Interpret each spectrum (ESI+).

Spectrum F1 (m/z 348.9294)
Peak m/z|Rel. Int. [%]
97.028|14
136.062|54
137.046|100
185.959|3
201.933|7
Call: By mass alone: 137.046 C5H5N4O+, 136.062 C5H6N5+, 97.028 C5H5O2+. Formula: undetermined. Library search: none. The spectrum may be mixed. RT 2.3 min. CE 27.5.

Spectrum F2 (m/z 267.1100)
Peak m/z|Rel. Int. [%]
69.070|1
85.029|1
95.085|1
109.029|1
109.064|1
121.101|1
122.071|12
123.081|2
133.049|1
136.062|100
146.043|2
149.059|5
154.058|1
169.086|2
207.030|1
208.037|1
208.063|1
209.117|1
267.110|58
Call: By mass alone: 136.062 C5H6N5+, 122.071 C6H8N3+. Formula: undetermined. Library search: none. RT 2.3 min. CE 27.5.

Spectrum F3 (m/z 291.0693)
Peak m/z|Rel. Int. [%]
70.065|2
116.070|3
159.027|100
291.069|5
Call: [M+Na]+ of C10H12N4O5, probably Inosine, O=c1nc[nH]c2c1ncn2C1OC(CO)C(O)C1O. Likely class: Purine nucleosides. Confidence 0.74. RT 2.3 min. CE 27.5.
Structure candidates for C10H12N4O5 [M+Na]+, most likely first: 74% Inosine, O=c1nc[nH]c2c1ncn2C1OC(CO)C(O)C1O; 4% Allopurinol riboside, OCC1OC(n2ncc3c(O)ncnc32)C(O)C1O; 22% something else
Fragment ions: 159.027 C5H4N4NaO+; 291.069 C10H12N4NaO5+ (precursor)

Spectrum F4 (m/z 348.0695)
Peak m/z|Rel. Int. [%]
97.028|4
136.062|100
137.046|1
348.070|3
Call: [M+H]+ of C10H14N5O7P; a weak lead is adenosine 5'-monophosphate, Nc1ncnc2c1ncn2C1OC(COP(=O)(O)O)C(O)C1O or something close to it. Confidence 0.61. RT 2.3 min. CE 27.5.
Structure candidates for C10H14N5O7P [M+H]+, most likely first: 47% adenosine 5'-monophosphate, Nc1ncnc2c1ncn2C1OC(COP(=O)(O)O)C(O)C1O; 8% 2'-Adenylic acid, Nc1ncnc2c1ncn2C1OC(CO)C(O)C1OP(=O)(O)O; 4% 3'-AMP, Nc1ncnc2c1ncn2C1OC(CO)C(OP(=O)(O)O)C1O; 4% Alpha-adenosine monophosphate, Nc1ncnc2ncn(C3OC(COP(=O)(O)O)C(O)C3O)c12; 37% something else
Fragment ions: 97.028 C5H5O2+; 136.062 C5H6N5+; 348.070 C10H15N5O7P+ (precursor)

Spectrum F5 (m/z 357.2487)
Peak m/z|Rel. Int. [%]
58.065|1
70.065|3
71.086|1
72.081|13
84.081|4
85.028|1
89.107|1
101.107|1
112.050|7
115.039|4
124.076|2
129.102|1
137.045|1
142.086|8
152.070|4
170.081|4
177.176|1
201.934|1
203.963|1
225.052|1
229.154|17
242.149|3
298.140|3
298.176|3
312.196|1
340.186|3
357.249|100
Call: Ion formula probably C17H33N4O4+. The call may need more than this one scan. Confidence 0.83. RT 2.3 min. CE 27.5.
Fragment ions: 58.065 C3H8N+; 70.065 C4H8N+; 72.081 C4H10N+; 84.081 C5H10N+; 85.028 C4H5O2+; 89.107 C4H13N2+; 101.107 C5H13N2+; 112.050 C4H6N3O+; 115.039 C5H7O3+; 124.076 C7H10NO+; 129.102 C6H13N2O+; 142.086 C7H12NO2+; 152.070 C8H10NO2+; 170.081 C8H12NO3+; 229.154 C11H21N2O3+; 242.149 C11H20N3O3+; 298.176 C14H24N3O4+ loss of C3H9N; 357.249 C17H33N4O4+ (precursor)

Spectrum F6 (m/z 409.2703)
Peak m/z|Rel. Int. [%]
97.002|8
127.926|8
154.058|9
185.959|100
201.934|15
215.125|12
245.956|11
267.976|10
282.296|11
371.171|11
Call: Ion formula C22H42KO4+; adduct and structure open. Another ion of the same compound would help confirm this. The spectrum may be mixed. RT 2.4 min. CE 27.5.

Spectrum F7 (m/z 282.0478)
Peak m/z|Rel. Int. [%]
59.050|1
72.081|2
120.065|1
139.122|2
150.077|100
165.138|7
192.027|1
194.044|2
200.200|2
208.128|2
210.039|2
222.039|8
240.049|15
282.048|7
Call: By mass alone: 150.077 C6H8N5+. Formula: undetermined. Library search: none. RT 2.4 min. CE 27.5.

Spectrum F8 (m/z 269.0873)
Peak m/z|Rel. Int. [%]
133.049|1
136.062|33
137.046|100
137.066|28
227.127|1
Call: Tentatively Inosine, O=c1nc[nH]c2c1ncn2C1OC(CO)C(O)C1O (C10H12N4O5, [M+H]+). Confidence 0.68. The spectrum may be mixed. RT 2.4 min. CE 27.5.
Structure candidates for C10H12N4O5 [M+H]+, most likely first: 68% Inosine, O=c1nc[nH]c2c1ncn2C1OC(CO)C(O)C1O; 12% Allopurinol riboside, OCC1OC(n2ncc3c(O)ncnc32)C(O)C1O; 20% something else
Fragment ions: 137.046 C5H5N4O+

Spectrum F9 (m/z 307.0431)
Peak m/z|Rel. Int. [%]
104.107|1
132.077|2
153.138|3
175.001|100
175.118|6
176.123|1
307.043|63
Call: [M+K]+ of C10H12N4O5; a weak lead is Inosine, O=c1nc[nH]c2c1ncn2C1OC(CO)C(O)C1O or something close to it. Confidence 0.53. RT 2.4 min. CE 27.5.
Structure candidates for C10H12N4O5 [M+K]+, most likely first: 47% Inosine, O=c1nc[nH]c2c1ncn2C1OC(CO)C(O)C1O; 53% something else
Fragment ions: 175.001 C5H4KN4O+; 307.043 C10H12KN4O5+ (precursor)

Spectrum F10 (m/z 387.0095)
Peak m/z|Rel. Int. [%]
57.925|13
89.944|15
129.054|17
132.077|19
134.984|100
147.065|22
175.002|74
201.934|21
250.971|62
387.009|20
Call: Tentatively Inosine-5'-monophosphate, O=c1nc[nH]c2c1ncn2C1OC(COP(=O)(O)O)C(O)C1O (C10H13N4O8P, [M+K]+). Likely class: Purine nucleotides. Confidence 0.64. RT 2.4 min. CE 27.5.
Structure candidates for C10H13N4O8P [M+K]+, most likely first: 64% Inosine-5'-monophosphate, O=c1nc[nH]c2c1ncn2C1OC(COP(=O)(O)O)C(O)C1O; 36% something else
Fragment ions: 132.077 C4H10N3O2+; 147.065 C6H11O4+; 250.971 C5H9KO7P+; 387.009 C10H13KN4O8P+ (precursor)

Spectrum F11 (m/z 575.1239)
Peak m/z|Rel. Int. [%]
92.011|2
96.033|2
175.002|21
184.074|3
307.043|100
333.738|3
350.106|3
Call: Formula: undetermined. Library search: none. RT 2.4 min. CE 27.5.

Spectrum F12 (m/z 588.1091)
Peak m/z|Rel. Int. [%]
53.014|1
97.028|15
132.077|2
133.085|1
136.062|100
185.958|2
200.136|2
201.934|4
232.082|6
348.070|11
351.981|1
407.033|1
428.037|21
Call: Likely CCOC1OC(COP(=O)(O)OP(=O)(O)OCC2OC(n3cnc4c(N)ncnc43)C(O)C2O)C(O)C1O or a close isomer (C17H27N5O14P2, [M+H]+). Likely class: Purine nucleotides. Confidence 0.70. RT 2.4 min. CE 27.5.
Structure candidates for C17H27N5O14P2 [M+H]+, most likely first: 70% CCOC1OC(COP(=O)(O)OP(=O)(O)OCC2OC(n3cnc4c(N)ncnc43)C(O)C2O)C(O)C1O; 30% something else
Fragment ions: 97.028 C5H5O2+; 136.062 C5H6N5+; 232.082 C10H10N5O2+

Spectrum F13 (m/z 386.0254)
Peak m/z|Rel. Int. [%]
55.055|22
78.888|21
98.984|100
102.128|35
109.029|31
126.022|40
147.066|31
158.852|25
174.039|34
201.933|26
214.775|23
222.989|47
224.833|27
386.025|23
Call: Ion formula probably C10H14KN5O7P+. Another ion of the same compound would help confirm this. Confidence 0.84. RT 2.4 min. CE 27.5.
Fragment ions: 109.029 C6H5O2+; 147.066 C7H7N4+; 386.025 C10H14KN5O7P+ (precursor)

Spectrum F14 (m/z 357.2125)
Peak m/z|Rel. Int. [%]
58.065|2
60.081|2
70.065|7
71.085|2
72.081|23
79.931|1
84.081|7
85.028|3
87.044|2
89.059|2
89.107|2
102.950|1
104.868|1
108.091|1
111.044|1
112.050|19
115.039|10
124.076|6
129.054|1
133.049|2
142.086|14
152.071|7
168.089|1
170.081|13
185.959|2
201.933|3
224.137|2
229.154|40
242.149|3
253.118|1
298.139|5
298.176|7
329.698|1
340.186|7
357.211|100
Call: Ion formula probably C16H29N4O5+. Confidence 0.65. The spectrum may be mixed. RT 2.4 min. CE 27.5.
Fragment ions: 58.065 C3H8N+; 60.081 C3H10N+; 70.065 C4H8N+; 71.085 C5H11+; 72.081 C4H10N+; 84.081 C5H10N+; 85.028 C4H5O2+; 87.044 C4H7O2+; 89.059 C4H9O2+; 89.107 C4H13N2+; 112.050 C4H6N3O+; 115.039 C5H7O3+; 124.076 C7H10NO+; 133.049 C5H9O4+; 142.086 C7H12NO2+; 152.071 C8H10NO2+; 170.081 C8H12NO3+; 229.154 C11H21N2O3+; 242.149 C11H20N3O3+; 298.139 C13H20N3O5+ loss of C3H9N; 298.176 C14H24N3O4+ loss of C2H5NO; 340.186 C16H26N3O5+ loss of NH3; 357.211 C16H29N4O5+ (precursor)

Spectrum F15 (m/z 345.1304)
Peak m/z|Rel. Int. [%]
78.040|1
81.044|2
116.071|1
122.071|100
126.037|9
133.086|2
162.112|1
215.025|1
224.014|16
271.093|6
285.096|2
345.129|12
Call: By mass alone: 122.071 C6H8N3+. Candidate ion formulas, none certain: C15H17N6O4+, score 0.13. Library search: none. RT 2.4 min. CE 27.5.

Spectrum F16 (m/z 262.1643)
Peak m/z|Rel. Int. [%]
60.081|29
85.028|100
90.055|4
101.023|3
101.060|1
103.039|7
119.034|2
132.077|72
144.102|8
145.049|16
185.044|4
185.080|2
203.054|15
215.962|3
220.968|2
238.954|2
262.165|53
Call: A weak lead: CAR 5:0;O, C12H23NO5, [M+H]+. Confidence 0.57. The spectrum may be mixed. RT 2.5 min. CE 27.5.
Fragment ions: 60.081 C3H10N+; 85.028 C4H5O2+; 103.039 C4H7O3+; 144.102 C7H14NO2+; 145.049 C6H9O4+; 262.165 C12H24NO5+ (precursor)

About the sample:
Instrument: Thermo Q Exactive Orbitrap
Sample: method: positive mode; run type: pooled QC; treatment: Control Diet; sample source: Heart; genotype: WT; chromatography: Reversed phase; Imtakt Cadenza CD-C18 (150 x 2.1mm, 3um)
Project: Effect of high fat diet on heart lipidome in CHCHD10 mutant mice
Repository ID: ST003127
